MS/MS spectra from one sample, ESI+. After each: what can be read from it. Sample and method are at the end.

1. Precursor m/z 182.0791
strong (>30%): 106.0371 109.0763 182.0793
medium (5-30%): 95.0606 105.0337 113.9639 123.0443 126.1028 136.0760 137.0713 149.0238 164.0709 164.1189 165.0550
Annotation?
Best ion formula, uncertain: C7H13NNaO3+. This ion alone may not settle the call. Observed at 0.6 min.

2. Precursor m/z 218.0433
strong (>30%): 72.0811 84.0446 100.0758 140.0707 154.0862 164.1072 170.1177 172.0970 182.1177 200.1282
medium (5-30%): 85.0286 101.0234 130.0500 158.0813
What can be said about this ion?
Fragments with one fitting formula: 130.0500 C5H8NO3+, 101.0234 C4H5O3+, 85.0286 C4H5O2+, 84.0446 C4H6NO+. Observed at 0.9 min.

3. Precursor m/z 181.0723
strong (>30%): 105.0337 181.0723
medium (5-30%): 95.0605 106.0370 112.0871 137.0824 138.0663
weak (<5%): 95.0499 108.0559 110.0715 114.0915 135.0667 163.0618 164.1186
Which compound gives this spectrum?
Composition C7H9N4O2+; not identified further. Observed at 0.6 min.

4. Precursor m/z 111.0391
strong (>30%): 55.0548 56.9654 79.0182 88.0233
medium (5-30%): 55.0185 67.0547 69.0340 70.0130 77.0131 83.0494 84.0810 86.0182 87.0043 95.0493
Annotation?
Unassigned. Observed at 0.8 min.

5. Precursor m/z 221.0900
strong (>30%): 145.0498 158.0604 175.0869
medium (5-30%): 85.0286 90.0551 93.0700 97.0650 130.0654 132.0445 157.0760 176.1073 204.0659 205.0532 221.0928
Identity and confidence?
C11H13N2O3+; most likely C11H12N2O3 as [M+H]+. No structure assigned. Observed at 0.7 min.
Annotated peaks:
85.0286 C4H5O2+
90.0551 C3H8NO2+
93.0700 C7H9+
97.0650 C6H9O+
130.0654 C9H8N+ (C2H5NO3 lost)
132.0445 C8H6NO+ (C3H7NO2 lost)
157.0760 C10H9N2+ (CH2O2 + H2O lost)
158.0604 C10H8NO+ (CH5NO2 lost)
175.0869 C10H11N2O+ (CH2O2 lost)
204.0659 C11H10NO3+ (NH3 lost)
221.0928 C11H13N2O3+ precursor

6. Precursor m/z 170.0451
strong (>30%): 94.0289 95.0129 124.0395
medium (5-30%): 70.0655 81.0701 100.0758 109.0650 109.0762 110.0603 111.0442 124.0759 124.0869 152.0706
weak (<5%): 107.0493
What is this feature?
Tentatively N-(2-furoyl)glycine, O=C(O)CNC(=O)c1ccco1 (C7H7NO4, [M+H]+). Observed at 0.7 min.
Annotated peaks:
70.0655 C4H8N+ (C3O4 lost)
94.0289 C5H4NO+ (C2H4O3 lost)
95.0129 C5H3O2+ (C2H5NO2 lost)
111.0442 C6H7O2+ (CHNO2 lost)
124.0395 C6H6NO2+ (CH2O2 lost)
Chance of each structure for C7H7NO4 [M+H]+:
N-(2-furoyl)glycine, O=C(O)CNC(=O)c1ccco1 (58%)
not listed (42%)

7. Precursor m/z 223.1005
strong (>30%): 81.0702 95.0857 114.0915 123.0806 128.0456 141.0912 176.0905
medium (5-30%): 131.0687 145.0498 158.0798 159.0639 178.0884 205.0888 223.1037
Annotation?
C9H19O4S+; most likely C9H18O4S as [M+H]+. No structure assigned. A better scan would help confirm this. Observed at 0.5 min.
Annotated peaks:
81.0702 C6H9+
95.0857 C7H11+
123.0806 C8H11O+
141.0912 C8H13O2+ (CH6O2S lost)
145.0498 C6H9O4+ (C3H10S lost)
205.0888 C9H17O3S+ (H2O lost)
Chance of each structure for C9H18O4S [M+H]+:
C[S+]([O-])CCC(O)CCCCC(=O)O (in silico) (11%)
C[S+]([O-])CCCCCC(O)CC(=O)O (in silico) (3%)
not listed (86%)

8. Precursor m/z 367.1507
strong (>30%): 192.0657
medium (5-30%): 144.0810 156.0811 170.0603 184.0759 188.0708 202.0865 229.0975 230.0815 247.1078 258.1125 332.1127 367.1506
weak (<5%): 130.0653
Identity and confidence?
[M+H]+ of C17H22N2O7; probably 1-beta-D-Glucopyranosyl-L-tryptophan, NC(Cc1cn(C2OC(CO)C(O)C(O)C2O)c2ccccc12)C(=O)O or a near isomer. Observed at 0.8 min.
Annotated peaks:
130.0653 C9H8N+
144.0810 C10H10N+
156.0811 C11H10N+
170.0603 C11H8NO+
184.0759 C12H10NO+
188.0708 C11H10NO2+
192.0657 C10H10NO3+
202.0865 C12H12NO2+
229.0975 C13H13N2O2+
230.0815 C13H12NO3+
247.1078 C13H15N2O3+
258.1125 C15H16NO3+
332.1127 C17H18NO6+ (H2O + NH3 lost)
367.1506 C17H23N2O7+ precursor
Chance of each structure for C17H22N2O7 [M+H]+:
Tryptophan 2-C-mannoside, NC(Cc1c(C2OC(CO)C(O)C(O)C2O)[nH]c2ccccc12)C(=O)O (30%)
O=C(O)C1Cc2c([nH]c3ccccc23)C(C(O)C(O)C(O)C(O)CO)N1 (12%)
1-beta-D-Glucopyranosyl-L-tryptophan, NC(Cc1cn(C2OC(CO)C(O)C(O)C2O)c2ccccc12)C(=O)O (10%)
not listed (48%)

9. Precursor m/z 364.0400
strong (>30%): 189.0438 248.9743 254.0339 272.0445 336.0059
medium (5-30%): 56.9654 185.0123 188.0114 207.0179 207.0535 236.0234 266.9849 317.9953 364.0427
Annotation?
Unknown. Observed at 0.7 min.

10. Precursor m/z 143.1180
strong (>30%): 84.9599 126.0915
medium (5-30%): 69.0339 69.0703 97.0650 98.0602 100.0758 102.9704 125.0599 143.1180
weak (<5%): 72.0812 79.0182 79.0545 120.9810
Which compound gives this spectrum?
C7H15N2O+; most likely C7H14N2O as [M+H]+. No structure assigned. Observed at 0.7 min.
Annotated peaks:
69.0339 C4H5O+ (C3H10N2 lost)
69.0703 C5H9+ (C2H6N2O lost)
72.0812 C4H10N+ (C3H5NO lost)
79.0545 C6H7+ (CH8N2O lost)
97.0650 C6H9O+ (CH6N2 lost)
98.0602 C5H8NO+ (C2H7N lost)
100.0758 C5H10NO+ (C2H5N lost)
126.0915 C7H12NO+ (NH3 lost)
143.1180 C7H15N2O+ precursor

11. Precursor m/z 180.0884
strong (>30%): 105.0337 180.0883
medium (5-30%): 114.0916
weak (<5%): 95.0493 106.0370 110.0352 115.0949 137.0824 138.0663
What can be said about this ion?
C7H10N5O+; most likely C7H9N5O as [M+H]+. No structure assigned. Observed at 0.6 min.

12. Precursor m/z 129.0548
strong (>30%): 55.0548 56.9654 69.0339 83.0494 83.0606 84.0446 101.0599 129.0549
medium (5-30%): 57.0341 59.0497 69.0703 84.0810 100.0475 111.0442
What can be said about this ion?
Mass differences fit CO to 101.0599, CH2O2 to 83.0494, C2H4O2 to 69.0339, C2H2O3 to 55.0548. Fragments with one fitting formula: 84.0446 C4H6NO+, 83.0606 C4H7N2+, 83.0494 C5H7O+, 69.0703 C5H9+, 69.0339 C4H5O+, 59.0497 C3H7O+, 57.0341 C3H5O+, 55.0548 C4H7+. Observed at 0.8 min.

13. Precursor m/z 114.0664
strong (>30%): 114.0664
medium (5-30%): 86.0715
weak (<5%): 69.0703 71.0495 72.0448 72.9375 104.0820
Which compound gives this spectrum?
Tentatively Creatinine, CN1CC(=O)NC1=N (C4H7N3O, [M+H]+). Observed at 0.6 min.
Annotated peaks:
72.0448 C3H6NO+ (CH2N2 lost)
86.0715 C3H8N3+ (CO lost)
114.0664 C4H8N3O+ precursor
Chance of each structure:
Creatinine, CN1CC(=O)NC1=N as [M+H]+ (51%)
Creatine, CN(CC(=O)O)C(=N)N as [M+H-H2O]+ (7%)
not listed (42%)

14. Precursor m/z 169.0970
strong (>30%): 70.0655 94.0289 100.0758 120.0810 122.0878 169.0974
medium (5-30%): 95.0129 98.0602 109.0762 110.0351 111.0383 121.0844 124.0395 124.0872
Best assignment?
C8H13N2O2+; most likely C8H12N2O2 as [M+H]+. No structure assigned. Observed at 0.5 min.
Annotated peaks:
70.0655 C4H8N+ (C4H5NO2 lost)
94.0289 C5H4NO+ (C3H9NO lost)
95.0129 C5H3O2+ (C3H10N2 lost)
98.0602 C5H8NO+ (C3H5NO lost)
100.0758 C5H10NO+ (C3H3NO lost)
109.0762 C6H9N2+ (C2H4O2 lost)
124.0395 C6H6NO2+ (C2H7N lost)
169.0974 C8H13N2O2+ precursor
Chance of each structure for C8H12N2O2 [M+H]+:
N-(3-aminopropyl)furan-2-carboxamide, NCCCNC(=O)c1ccco1 (44%)
Cyclo(-Ala-Pro), CC1N=C(O)C2CCCN2C1=O (15%)
not listed (41%)

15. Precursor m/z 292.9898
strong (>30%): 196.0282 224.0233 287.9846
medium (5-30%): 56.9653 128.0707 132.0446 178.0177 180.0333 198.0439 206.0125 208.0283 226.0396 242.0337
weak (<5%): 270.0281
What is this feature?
Likely calcium adduct ion: CaC10H9N2O4S+. Observed at 0.8 min.

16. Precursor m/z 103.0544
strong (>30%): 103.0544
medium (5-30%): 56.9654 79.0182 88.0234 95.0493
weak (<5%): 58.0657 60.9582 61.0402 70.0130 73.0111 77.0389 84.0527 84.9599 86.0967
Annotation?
Composition C8H7+; not identified further. This ion alone may not settle the call. Observed at 0.6 min.

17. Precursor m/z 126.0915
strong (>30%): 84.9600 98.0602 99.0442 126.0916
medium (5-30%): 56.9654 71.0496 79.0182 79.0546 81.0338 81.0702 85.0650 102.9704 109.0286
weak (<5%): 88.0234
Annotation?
Composition C7H12NO+; not identified further. May be an in-source fragment. Observed at 0.7 min.

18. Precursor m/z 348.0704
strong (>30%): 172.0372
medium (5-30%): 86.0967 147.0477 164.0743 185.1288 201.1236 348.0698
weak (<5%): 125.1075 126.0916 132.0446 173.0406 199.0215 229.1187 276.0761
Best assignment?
C14H15NNaO8+; most likely C14H15NO8 as [M+Na]+. No structure assigned. Likely class: Organooxygen compounds. Observed at 0.6 min.
Annotated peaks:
126.0916 C7H12NO+
172.0372 C8H7NNaO2+
199.0215 C6H8NaO6+
348.0698 C14H15NNaO8+ precursor

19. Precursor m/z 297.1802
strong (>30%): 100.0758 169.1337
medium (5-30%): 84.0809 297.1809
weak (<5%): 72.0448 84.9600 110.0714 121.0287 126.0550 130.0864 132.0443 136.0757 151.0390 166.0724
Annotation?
Best ion formula, uncertain: C15H25N2O4+. Observed at 0.9 min.
Annotated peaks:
84.0809 C5H10N+
100.0758 C5H10NO+
169.1337 C9H17N2O+
297.1809 C15H25N2O4+ precursor

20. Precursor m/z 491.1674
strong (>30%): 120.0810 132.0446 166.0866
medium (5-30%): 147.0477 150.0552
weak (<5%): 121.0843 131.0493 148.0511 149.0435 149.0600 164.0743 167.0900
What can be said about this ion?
Fragments with one fitting formula: 120.0810 C8H10N+. Observed at 0.7 min.

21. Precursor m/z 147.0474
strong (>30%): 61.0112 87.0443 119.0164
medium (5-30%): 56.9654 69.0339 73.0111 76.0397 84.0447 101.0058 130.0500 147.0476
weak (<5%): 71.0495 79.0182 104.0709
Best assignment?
Best ion formula, uncertain: C6H11O2S+. A better scan would help confirm this. Observed at 0.6 min.
Annotated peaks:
61.0112 C2H5S+ (C4H6O2 lost)
69.0339 C4H5O+ (C2H6OS lost)
71.0495 C4H7O+ (C2H4OS lost)
73.0111 C3H5S+ (C3H6O2 lost)
87.0443 C4H7O2+ (C2H4S lost)
101.0058 C4H5OS+ (C2H6O lost)
119.0164 C4H7O2S+ (C2H4 lost)
147.0476 C6H11O2S+ precursor

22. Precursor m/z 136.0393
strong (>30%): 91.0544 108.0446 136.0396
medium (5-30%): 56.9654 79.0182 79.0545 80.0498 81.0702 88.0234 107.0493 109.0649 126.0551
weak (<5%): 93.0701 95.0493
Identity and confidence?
Composition C7H6NO2+; not identified further. Observed at 0.7 min.

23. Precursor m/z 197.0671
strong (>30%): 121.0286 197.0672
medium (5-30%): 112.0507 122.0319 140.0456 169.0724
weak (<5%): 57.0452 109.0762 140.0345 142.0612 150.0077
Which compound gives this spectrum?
C7H9N4O3+; most likely C7H8N4O3 as [M+H]+. No structure assigned. Observed at 0.6 min.

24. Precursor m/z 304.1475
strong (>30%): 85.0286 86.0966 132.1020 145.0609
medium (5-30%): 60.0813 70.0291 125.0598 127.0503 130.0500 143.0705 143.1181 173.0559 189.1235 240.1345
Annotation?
Fragments with one fitting formula: 86.0966 C5H12N+, 85.0286 C4H5O2+, 70.0291 C3H4NO+, 60.0813 C3H10N+. Observed at 0.9 min.

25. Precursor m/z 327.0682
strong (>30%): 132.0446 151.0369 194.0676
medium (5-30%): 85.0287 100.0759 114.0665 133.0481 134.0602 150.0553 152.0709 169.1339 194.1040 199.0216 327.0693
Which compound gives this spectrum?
Composition C12H16NaO9+; not identified further. A better scan would help confirm this. Much of the strong signal is not assigned to this ion. Observed at 0.6 min.

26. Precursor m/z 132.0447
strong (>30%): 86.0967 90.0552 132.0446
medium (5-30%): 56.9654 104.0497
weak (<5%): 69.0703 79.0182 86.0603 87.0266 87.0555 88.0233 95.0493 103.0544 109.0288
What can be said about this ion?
Best ion formula, uncertain: C8H6NO+. May be an in-source fragment. Observed at 0.6 min.

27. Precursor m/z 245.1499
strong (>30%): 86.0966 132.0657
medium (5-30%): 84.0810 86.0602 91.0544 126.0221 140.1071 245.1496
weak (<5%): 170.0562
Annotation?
[M+H]+ of C11H20N2O4; a weak lead is CC(C)CC(N)C(=O)N1CC(O)CC1C(=O)O or something close to it. Observed at 0.8 min.
Annotated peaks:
84.0810 C5H10N+
86.0602 C4H8NO+
86.0966 C5H12N+
91.0544 C7H7+
132.0657 C5H10NO3+
140.1071 C8H14NO+
245.1496 C11H21N2O4+ precursor
Chance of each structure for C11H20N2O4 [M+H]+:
CC(C)CC(N)C(=O)N1CC(O)CC1C(=O)O (68%)
isoleucyl-hydroxyproline, CCC(C)C(N)C(=O)N1CC(O)CC1C(=O)O (13%)
not listed (19%)

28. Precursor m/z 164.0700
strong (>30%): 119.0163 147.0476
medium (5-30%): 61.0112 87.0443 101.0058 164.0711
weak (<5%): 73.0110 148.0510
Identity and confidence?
Best ion formula, uncertain: C9H10NO2+. A better scan would help confirm this. Much of the strong signal is not assigned to this ion. Observed at 0.6 min.

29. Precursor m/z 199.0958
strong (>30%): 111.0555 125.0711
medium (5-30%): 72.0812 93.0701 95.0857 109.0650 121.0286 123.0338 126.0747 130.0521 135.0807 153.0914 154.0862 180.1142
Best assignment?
Composition C10H15O4+; not identified further. A better scan would help confirm this. Much of the strong signal is not assigned to this ion. Observed at 0.7 min.

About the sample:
Organism: Homo sapiens
MS platform: Q Exactive
Run details: method: C18 positive ESI, Q Exactive; clinical group: healthy; material: urine; extract: methanol
Study: Amerindians UrbanizationGradient
Keywords: feces, urine, skin, urban
